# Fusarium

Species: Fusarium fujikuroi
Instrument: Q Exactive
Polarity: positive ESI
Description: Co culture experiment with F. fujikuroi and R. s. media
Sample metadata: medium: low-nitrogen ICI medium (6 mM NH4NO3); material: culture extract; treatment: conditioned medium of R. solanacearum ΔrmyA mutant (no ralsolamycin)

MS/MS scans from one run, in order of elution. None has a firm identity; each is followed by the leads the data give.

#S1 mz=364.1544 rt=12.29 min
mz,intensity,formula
71.087,47,C5H11+
73.066,33,C4H9O+
100.113,28,C6H14N+
101.060,100,C5H9O2+
105.071,34,C8H9+
115.076,27,C6H11O2+
131.086,51,C10H11+
155.107,40,C9H15O2+
203.071,31,C12H11O3+
275.127,45,
Annotation: Ion formula probably C22H22NO4+. May be an in-source fragment. Estimated probability 0.82.

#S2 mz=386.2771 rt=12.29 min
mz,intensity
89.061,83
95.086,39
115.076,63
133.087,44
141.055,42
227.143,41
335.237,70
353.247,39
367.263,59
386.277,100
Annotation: Fragments with one fitting formula: 133.087 C6H13O3+, 115.076 C6H11O2+, 95.086 C7H11+, 89.061 C4H9O2+. Commonly read as 133.087 (polyethylene glycol unit), 89.061 (polyethylene glycol unit), though other structures fit. No confident formula. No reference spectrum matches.

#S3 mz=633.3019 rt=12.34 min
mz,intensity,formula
101.060,100,C5H9O2+
115.076,41,C6H11O2+
143.071,44,C7H11O3+
211.112,71,C15H15O+
213.128,71,C15H17O+
239.107,69,C16H15O2+
275.143,68,C20H19O+
364.154,33,C19H24O7+•
378.170,37,C23H24NO4+
561.363,44,
Annotation: Ion formula probably C32H45N2O11+. This ion alone may not settle the call. Estimated probability 0.64.

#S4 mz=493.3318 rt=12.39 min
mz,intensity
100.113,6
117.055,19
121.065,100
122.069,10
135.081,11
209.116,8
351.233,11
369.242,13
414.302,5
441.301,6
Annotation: Fragments with one fitting formula: 135.081 C9H11O+, 121.065 C8H9O+, 117.055 C5H9O3+, 100.113 C6H14N+. No confident formula. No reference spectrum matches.

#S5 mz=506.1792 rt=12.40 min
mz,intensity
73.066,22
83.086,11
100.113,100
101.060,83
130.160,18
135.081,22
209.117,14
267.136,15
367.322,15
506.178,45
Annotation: Fragments with one fitting formula: 135.081 C9H11O+, 130.160 C8H20N+, 101.060 C5H9O2+, 100.113 C6H14N+, 83.086 C6H11+. Candidate ion formulas, none certain: C21H33NO11P+ (82% of fragment height). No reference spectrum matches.

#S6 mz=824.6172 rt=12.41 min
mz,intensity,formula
67.055,38,C5H7+
71.087,45,C5H11+
81.071,54,C6H9+
83.086,29,C6H11+
85.102,28,C6H13+
95.086,59,C7H11+
97.102,32,C7H13+
109.102,30,C8H13+
683.596,100,
684.602,49,
Annotation: Ion formula C47H87NO8P+; adduct and structure open. Likely class: Glycerophospholipids. Estimated probability 0.99.

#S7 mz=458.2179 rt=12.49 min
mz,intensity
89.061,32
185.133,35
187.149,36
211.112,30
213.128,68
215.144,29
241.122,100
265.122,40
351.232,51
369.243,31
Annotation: Fragments with one fitting formula: 89.061 C4H9O2+. Commonly read as 89.061 (polyethylene glycol unit), though other structures fit. Candidate ion formulas, none certain: C25H32NO7+ (81% of fragment height). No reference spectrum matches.

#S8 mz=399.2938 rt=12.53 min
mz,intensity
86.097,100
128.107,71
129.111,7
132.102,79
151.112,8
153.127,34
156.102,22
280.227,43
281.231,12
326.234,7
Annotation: Fragments with one fitting formula: 132.102 C6H14NO2+, 128.107 C7H14NO+, 86.097 C5H12N+. No confident formula. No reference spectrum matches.

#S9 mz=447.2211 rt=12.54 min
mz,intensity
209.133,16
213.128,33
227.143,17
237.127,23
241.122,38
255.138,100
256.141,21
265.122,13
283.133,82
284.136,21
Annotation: No confident formula. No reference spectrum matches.

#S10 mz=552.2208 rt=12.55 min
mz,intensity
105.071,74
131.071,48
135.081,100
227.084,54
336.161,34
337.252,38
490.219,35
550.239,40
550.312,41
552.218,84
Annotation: Fragments with one fitting formula: 135.081 C9H11O+, 131.071 C6H11O3+, 105.071 C8H9+. No confident formula. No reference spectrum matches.

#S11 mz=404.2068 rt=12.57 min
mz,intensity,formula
81.071,20,C6H9+
163.112,21,C11H15O+
213.128,33,C15H17O+
227.143,20,C16H19O+
237.127,20,C17H17O+
241.122,44,
255.138,100,C17H19O2+
279.232,22,
283.133,69,C18H19O3+
376.260,28,
Annotation: C22H30NO6+; most likely C22H29NO6 as [M+H]+. No structure assigned. Estimated probability 0.81.

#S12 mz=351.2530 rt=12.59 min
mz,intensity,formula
71.087,52,C5H11+
81.071,29,C6H9+
95.086,34,C7H11+
99.081,47,C6H11O+
105.070,28,C8H9+
107.086,22,C8H11+
161.132,22,C12H17+
179.144,25,C12H19O+
281.227,29,
299.237,100,
Annotation: C21H35O4+; most likely C21H34O4 as [M+H]+. No structure assigned. Estimated probability 0.84.

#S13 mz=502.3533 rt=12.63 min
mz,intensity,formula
73.029,30,C3H5O2+
76.040,100,C2H6NO2+
89.061,38,
211.113,32,C15H15O+
213.128,50,C15H17O+
239.107,38,C16H15O2+
241.122,34,
337.252,77,C24H33O+
355.263,56,C24H35O2+
430.296,33,C26H40NO4+ loss of C4H8O
Annotation: Ion formula probably C30H48NO5+. Estimated probability 0.60.

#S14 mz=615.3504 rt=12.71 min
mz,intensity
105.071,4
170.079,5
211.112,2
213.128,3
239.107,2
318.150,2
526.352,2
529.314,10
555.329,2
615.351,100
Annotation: Fragments with one fitting formula: 105.071 C8H9+. No confident formula. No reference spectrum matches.

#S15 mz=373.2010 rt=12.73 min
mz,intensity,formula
133.102,67,C10H13+
175.112,43,C12H15O+
185.133,35,C14H17+
213.128,77,C15H17O+
215.143,66,C15H19O+
237.128,39,C17H17O+
241.122,35,C16H17O2+
255.138,67,C17H19O2+
353.248,40,
371.259,100,
Annotation: Ion formula probably C22H29O5+. Estimated probability 0.86.

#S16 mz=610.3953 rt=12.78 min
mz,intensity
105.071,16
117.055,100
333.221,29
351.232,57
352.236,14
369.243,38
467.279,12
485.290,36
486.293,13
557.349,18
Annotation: Fragments with one fitting formula: 117.055 C5H9O3+, 105.071 C8H9+. No confident formula. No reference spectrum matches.

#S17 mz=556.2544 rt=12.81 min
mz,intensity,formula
87.045,100,C4H7O2+
100.113,21,C6H14N+
101.061,9,C5H9O2+
185.133,10,C14H17+
211.112,23,C15H15O+
213.128,26,C15H17O+
239.107,25,C16H15O2+
241.122,10,
318.150,10,C21H20NO2+
441.301,14,
Annotation: Ion formula probably C30H38NO9+. This ion alone may not settle the call. Estimated probability 0.75.

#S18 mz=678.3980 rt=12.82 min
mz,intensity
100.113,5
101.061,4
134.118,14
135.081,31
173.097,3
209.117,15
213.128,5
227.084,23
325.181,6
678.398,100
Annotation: Fragments with one fitting formula: 135.081 C9H11O+, 134.118 C6H16NO2+, 101.061 C5H9O2+, 100.113 C6H14N+. Candidate ion formulas, none certain: C33H61NO11P+ (97% of fragment height). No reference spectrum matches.

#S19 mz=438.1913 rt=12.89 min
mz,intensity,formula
187.112,44,C13H15O+
253.195,58,C19H25+
263.107,51,C18H15O2+
300.138,59,C21H18NO+
318.149,100,C21H20NO2+
325.253,45,
328.134,42,C22H18NO2+
346.144,47,C22H20NO3+ loss of C3H8O3
365.284,44,
383.294,77,
Annotation: Ion formula probably C25H28NO6+. Estimated probability 0.63.

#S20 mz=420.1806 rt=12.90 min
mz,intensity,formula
71.087,26,C5H11+
101.061,26,C5H9O2+
135.081,22,C9H11O+
273.091,42,C19H13O2+
275.107,23,C19H15O2+
300.138,96,C21H18NO+
301.145,59,C18H21O4+
302.153,31,C18H22O4+•
328.134,72,C22H18NO2+ loss of C3H8O3
376.260,100,
Annotation: C25H26NO5+; most likely C25H25NO5 as [M+H]+. No structure assigned. Estimated probability 0.90.

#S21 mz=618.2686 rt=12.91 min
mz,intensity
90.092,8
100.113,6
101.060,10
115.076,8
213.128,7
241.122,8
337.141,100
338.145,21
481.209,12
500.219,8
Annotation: Fragments with one fitting formula: 115.076 C6H11O2+, 101.060 C5H9O2+, 100.113 C6H14N+, 90.092 C4H12NO+. No confident formula. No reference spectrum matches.

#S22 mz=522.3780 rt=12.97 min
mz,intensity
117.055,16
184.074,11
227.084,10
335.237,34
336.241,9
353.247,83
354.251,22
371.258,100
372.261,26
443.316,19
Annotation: Ion formula probably C30H52NO6+. Much of the strong signal is not assigned to this ion.

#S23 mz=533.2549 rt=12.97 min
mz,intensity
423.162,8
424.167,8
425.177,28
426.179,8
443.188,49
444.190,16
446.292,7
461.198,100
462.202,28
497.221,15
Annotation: No confident formula. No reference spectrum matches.

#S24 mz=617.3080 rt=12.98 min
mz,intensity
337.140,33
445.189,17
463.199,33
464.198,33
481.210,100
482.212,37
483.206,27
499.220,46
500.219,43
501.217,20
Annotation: No confident formula. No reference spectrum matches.

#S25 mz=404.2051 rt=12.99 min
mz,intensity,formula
90.056,17,C3H8NO2+
101.060,25,C5H9O2+
133.101,17,C10H13+
139.039,76,C7H7O3+
213.128,35,C15H17O+
237.128,21,C17H17O+
241.122,35,C16H17O2+
255.138,100,C17H19O2+
283.133,83,C18H19O3+
284.137,19,
Annotation: C22H30NO6+; most likely C22H29NO6 as [M+H]+. No structure assigned. Estimated probability 0.81.

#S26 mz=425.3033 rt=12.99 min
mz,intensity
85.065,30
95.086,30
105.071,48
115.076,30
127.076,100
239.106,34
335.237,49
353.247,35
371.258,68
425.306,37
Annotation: Fragments with one fitting formula: 127.076 C7H11O2+, 115.076 C6H11O2+, 105.071 C8H9+, 95.086 C7H11+, 85.065 C5H9O+. No confident formula. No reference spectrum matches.

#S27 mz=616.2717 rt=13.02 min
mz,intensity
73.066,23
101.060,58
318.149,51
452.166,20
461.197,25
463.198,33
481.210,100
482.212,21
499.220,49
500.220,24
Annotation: Fragments with one fitting formula: 101.060 C5H9O2+, 73.066 C4H9O+. No confident formula. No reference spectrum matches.

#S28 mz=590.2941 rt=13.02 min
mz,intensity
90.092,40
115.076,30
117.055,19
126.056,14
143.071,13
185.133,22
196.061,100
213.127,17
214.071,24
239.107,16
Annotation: Fragments with one fitting formula: 143.071 C7H11O3+, 126.056 C6H8NO2+, 117.055 C5H9O3+, 115.076 C6H11O2+, 90.092 C4H12NO+. Candidate ion formulas, none certain: C31H44NO10+ (92% of fragment height). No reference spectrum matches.

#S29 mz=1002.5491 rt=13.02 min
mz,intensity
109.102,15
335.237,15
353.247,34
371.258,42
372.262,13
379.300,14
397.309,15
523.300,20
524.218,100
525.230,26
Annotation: Fragments with one fitting formula: 109.102 C8H13+. No confident formula. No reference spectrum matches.

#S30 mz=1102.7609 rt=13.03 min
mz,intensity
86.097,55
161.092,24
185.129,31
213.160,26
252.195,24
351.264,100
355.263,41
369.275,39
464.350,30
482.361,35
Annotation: Fragments with one fitting formula: 161.092 C6H13N2O3+, 86.097 C5H12N+. Commonly read as 86.097 (leucine or isoleucine immonium), though other structures fit. No confident formula. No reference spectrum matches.

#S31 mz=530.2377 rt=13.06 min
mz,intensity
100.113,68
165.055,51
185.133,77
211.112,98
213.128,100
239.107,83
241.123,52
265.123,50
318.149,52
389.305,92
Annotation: Fragments with one fitting formula: 100.113 C6H14N+. No confident formula. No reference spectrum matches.

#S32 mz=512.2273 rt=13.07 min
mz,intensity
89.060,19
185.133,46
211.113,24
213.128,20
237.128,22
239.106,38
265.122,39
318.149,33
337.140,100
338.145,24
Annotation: Fragments with one fitting formula: 89.060 C4H9O2+. Commonly read as 89.060 (polyethylene glycol unit), though other structures fit. No confident formula. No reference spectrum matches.

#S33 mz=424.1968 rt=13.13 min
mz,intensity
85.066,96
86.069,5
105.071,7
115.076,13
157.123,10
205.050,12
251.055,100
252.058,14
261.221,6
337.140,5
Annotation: Fragments with one fitting formula: 157.123 C9H17O2+, 115.076 C6H11O2+, 105.071 C8H9+, 85.066 C5H9O+. Candidate ion formulas, none certain: C21H30NO8+ (76% of fragment height). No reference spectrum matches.

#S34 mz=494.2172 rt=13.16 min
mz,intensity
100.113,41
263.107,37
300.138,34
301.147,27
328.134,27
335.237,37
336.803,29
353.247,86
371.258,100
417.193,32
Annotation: Fragments with one fitting formula: 100.113 C6H14N+. No confident formula. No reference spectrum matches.
